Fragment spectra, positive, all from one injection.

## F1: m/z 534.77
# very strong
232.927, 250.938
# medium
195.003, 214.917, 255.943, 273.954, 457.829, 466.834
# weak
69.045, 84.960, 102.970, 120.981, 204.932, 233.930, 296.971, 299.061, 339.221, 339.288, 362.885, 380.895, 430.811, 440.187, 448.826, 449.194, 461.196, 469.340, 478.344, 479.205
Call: Reads as inorganic or metal-containing ion. Retention time: 21.6 min.

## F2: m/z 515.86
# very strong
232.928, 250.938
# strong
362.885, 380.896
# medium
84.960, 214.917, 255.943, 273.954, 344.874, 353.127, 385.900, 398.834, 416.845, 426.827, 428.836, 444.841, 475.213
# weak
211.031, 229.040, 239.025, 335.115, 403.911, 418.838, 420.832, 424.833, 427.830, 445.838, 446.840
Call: Reads as inorganic or metal-containing ion. Retention time: 21.8 min.

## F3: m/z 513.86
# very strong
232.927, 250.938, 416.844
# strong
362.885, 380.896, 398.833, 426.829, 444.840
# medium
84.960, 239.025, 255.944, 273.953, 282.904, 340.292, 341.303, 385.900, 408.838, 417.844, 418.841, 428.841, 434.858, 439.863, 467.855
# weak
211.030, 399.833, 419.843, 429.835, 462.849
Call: Reads as inorganic or metal-containing ion. Retention time: 21.8 min.

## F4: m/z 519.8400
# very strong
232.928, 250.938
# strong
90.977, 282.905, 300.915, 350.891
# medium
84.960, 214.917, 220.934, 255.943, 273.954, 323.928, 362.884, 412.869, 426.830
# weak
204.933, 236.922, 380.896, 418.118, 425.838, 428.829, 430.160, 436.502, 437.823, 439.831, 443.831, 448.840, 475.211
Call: Reads as inorganic or metal-containing ion. Retention time: 21.7 min.

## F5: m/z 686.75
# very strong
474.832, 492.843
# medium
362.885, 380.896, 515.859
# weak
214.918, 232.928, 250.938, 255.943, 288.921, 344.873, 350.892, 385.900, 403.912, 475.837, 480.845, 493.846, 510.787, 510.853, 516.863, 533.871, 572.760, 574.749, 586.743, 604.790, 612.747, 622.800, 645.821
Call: Reads as inorganic or metal-containing ion. Retention time: 21.7 min.

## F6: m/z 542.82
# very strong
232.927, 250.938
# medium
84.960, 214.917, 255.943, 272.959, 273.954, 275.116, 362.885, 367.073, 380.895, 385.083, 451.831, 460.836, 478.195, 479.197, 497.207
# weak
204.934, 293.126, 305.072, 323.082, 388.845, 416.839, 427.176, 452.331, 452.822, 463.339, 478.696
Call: Reads as inorganic or metal-containing ion. Retention time: 21.6 min.

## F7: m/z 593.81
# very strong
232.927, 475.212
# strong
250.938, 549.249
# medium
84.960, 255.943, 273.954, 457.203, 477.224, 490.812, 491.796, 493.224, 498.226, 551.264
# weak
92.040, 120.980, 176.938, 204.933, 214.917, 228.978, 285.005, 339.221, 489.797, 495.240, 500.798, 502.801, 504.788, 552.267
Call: Reads as inorganic or metal-containing ion. This scan alone may not settle the call. Retention time: 21.6 min.

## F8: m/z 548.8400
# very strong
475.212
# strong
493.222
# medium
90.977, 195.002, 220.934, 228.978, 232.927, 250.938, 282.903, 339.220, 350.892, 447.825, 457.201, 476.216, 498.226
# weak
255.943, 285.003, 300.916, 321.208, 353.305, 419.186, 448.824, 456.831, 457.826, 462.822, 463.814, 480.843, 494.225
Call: Reads as inorganic or metal-containing ion. This scan alone may not settle the call. Retention time: 21.8 min.

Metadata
Sample origin: Nostoc punctiforme
Instrument: Q Exactive
Preparation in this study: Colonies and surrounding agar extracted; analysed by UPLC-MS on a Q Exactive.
Genotype: pks2 knockout
Strain: ATCC 29133 (PCC 73102)
Extract: colony and surrounding agar
Dataset: Nostoc punctiforme ATCC 29133
MassIVE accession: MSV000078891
